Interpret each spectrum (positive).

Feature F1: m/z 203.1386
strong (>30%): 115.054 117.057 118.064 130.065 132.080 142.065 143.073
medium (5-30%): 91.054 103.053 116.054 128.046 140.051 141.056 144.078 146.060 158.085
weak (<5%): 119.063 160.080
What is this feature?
The ion is C9H19N2O3+. Some main peaks are unassigned, so the spectrum may be mixed. Eluted at 0.4 min.

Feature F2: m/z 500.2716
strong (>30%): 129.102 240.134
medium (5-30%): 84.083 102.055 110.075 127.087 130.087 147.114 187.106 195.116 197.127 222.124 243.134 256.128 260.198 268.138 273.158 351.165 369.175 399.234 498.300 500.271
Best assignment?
Fragments with one fitting formula: 130.087 C6H12NO2+, 129.102 C6H13N2O+, 102.055 C4H8NO2+. Ranked ion formulas (unconfirmed): C25H39N3NaO6+, score 0.09. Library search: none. Eluted at 0.4 min.

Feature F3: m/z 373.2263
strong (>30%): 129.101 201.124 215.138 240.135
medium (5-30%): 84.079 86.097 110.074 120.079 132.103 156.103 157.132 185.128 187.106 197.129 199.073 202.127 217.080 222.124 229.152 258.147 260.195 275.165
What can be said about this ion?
Fragments with one fitting formula: 86.097 C5H12N+. Formula: undetermined. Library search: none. Eluted at 0.4 min.

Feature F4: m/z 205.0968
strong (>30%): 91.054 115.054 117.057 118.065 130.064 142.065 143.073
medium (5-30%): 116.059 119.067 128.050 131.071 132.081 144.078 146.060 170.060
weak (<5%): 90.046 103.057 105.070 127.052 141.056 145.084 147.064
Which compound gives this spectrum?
Likely formula C11H12N2O2 ([M+H]+, ion C11H13N2O2+). Eluted at 0.5 min.
Structure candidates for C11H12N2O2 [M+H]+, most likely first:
- Tryptophan, NC(Cc1c[nH]c2ccccc12)C(=O)O: 0.30
- something else: 0.70
Peak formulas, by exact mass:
- m/z 170.060 C11H8NO+
- m/z 146.060 C9H8NO+
- m/z 143.073 C10H9N+•
- m/z 142.065 C10H8N+
- m/z 132.081 C9H10N+
- m/z 130.064 C9H8N+
- m/z 128.050 C9H6N+
- m/z 118.065 C8H8N+
- m/z 117.057 C8H7N+•
- m/z 115.054 C9H7+
- m/z 91.054 C7H7+

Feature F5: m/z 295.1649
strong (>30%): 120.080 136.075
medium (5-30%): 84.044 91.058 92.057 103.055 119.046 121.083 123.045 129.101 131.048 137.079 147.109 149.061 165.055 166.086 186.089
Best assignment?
Likely formula C15H22N2O4 ([M+H]+, ion C15H23N2O4+). Likely class: Carboxylic acids and derivatives. Eluted at 0.5 min.
Structure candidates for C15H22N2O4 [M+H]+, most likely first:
- 2-(6-aminohexanoylamino)-3-(4-hydroxyphenyl)propanoic acid, NCCCCCC(=O)NC(Cc1ccc(O)cc1)C(=O)O: 0.14
- H-Leu-Tyr-OH, CC(C)CC(N)C(=O)NC(Cc1ccc(O)cc1)C(=O)O: 0.13
- Ile-Tyr, CCC(C)C(N)C(=O)NC(Cc1ccc(O)cc1)C(=O)O: 0.04
- something else: 0.69
Peak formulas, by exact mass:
- m/z 166.086 C9H12NO2+
- m/z 165.055 C9H9O3+
- m/z 136.075 C8H10NO+
- m/z 120.080 C8H10N+
- m/z 103.055 C8H7+
- m/z 84.044 C4H6NO+

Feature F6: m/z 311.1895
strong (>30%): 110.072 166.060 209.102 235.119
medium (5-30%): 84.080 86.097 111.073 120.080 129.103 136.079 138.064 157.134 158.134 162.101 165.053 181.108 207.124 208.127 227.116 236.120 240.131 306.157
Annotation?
Fragments with one fitting formula: 120.080 C8H10N+. Formula: undetermined. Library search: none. Eluted at 0.5 min.

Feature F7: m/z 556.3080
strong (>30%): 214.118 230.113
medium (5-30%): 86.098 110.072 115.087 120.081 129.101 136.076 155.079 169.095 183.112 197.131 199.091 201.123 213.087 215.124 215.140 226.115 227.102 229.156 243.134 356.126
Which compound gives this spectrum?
Fragments with one fitting formula: 120.081 C8H10N+, 115.087 C5H11N2O+. Formula: undetermined. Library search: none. Eluted at 0.5 min.

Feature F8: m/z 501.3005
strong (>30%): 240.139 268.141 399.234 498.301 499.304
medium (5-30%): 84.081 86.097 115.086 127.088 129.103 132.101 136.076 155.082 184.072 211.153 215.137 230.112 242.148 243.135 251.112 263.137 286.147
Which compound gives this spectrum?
Fragments with one fitting formula: 155.082 C7H11N2O2+, 136.076 C8H10NO+, 115.086 C5H11N2O+, 86.097 C5H12N+. Formula: undetermined. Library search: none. Eluted at 0.5 min.

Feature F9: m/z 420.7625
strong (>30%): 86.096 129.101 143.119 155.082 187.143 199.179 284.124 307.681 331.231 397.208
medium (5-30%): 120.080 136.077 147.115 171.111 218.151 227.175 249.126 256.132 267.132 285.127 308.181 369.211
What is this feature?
Fragments with one fitting formula: 120.080 C8H10N+, 86.096 C5H12N+. Formula: undetermined. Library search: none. Eluted at 0.6 min.

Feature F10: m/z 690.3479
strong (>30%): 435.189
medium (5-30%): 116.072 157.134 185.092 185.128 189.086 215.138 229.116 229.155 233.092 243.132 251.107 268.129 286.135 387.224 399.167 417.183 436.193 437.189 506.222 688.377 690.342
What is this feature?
Fragments with one fitting formula: 157.134 C8H17N2O+. Formula: undetermined. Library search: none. Eluted at 0.6 min.

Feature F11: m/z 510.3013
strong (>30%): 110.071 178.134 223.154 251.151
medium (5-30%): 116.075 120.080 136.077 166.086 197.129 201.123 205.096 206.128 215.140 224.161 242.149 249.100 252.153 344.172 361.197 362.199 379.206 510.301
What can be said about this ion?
Likely formula C23H39N7O6 ([M+H]+, ion C23H40N7O6+). Eluted at 0.6 min.
Peak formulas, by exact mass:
- m/z 510.301 C23H40N7O6+ (precursor)
- m/z 361.197 C17H25N6O3+
- m/z 251.151 C14H21NO3+•
- m/z 242.149 C11H20N3O3+
- m/z 206.128 C11H16N3O+
- m/z 205.096 C11H13N2O2+
- m/z 201.123 C9H17N2O3+
- m/z 197.129 C10H17N2O2+
- m/z 178.134 C10H16N3+
- m/z 166.086 C9H12NO2+
- m/z 120.080 C8H10N+
- m/z 110.071 C5H8N3+

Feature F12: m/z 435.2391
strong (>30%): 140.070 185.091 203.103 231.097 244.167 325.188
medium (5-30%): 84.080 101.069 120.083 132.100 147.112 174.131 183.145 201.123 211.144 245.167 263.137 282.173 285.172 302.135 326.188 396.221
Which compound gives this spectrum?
Fragments with one fitting formula: 147.112 C6H15N2O2+, 84.080 C5H10N+. Formula: undetermined. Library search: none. Eluted at 2.9 min.

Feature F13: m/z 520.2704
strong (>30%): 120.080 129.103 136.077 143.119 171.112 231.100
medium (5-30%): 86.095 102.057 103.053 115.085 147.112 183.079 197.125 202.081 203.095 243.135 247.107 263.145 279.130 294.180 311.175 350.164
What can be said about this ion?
Fragments with one fitting formula: 147.112 C6H15N2O2+, 120.080 C8H10N+. Formula: undetermined. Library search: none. Eluted at 2.9 min.

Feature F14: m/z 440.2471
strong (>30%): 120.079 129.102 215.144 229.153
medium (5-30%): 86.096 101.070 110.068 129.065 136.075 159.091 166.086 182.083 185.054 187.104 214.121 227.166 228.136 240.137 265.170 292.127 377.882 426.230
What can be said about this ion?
Fragments with one fitting formula: 166.086 C9H12NO2+, 159.091 C10H11N2+, 129.102 C6H13N2O+, 129.065 C5H9N2O2+, 101.070 C4H9N2O+, 86.096 C5H12N+. Formula: undetermined. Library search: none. Eluted at 3.0 min.

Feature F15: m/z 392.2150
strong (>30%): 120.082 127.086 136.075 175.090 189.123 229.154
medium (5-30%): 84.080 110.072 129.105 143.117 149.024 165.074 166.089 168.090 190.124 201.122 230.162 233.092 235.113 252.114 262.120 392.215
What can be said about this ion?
Neutral losses: C6H10O5 to 230.162. Fragments with one fitting formula: 84.080 C5H10N+. Formula: undetermined. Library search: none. Eluted at 3.0 min.

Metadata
Species: Homo sapiens
Instrument: maXis
Study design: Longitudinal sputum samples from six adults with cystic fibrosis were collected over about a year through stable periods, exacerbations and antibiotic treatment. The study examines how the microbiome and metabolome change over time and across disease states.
Extract: ethyl acetate and methanol
Method: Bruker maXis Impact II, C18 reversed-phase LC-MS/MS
Material: sputum
Clinical group: cystic fibrosis
Dataset: Longitudinal CF Sputum Samples
Keywords: Cystic Fibrosis
Repository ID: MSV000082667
